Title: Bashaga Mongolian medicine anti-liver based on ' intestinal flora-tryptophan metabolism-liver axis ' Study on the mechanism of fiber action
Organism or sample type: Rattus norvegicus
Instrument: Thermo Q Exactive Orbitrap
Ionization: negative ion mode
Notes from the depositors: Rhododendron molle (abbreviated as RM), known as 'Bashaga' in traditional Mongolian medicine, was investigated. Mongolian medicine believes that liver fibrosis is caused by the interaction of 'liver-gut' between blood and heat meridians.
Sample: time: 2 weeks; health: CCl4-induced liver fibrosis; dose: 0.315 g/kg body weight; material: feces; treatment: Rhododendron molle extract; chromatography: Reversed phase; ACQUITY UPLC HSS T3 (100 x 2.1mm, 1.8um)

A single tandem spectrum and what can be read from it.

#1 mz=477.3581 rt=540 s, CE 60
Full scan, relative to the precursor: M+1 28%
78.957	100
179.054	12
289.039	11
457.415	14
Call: Best ion formula, uncertain: C29H49O5-. Some main peaks are unassigned, so the spectrum may be mixed.
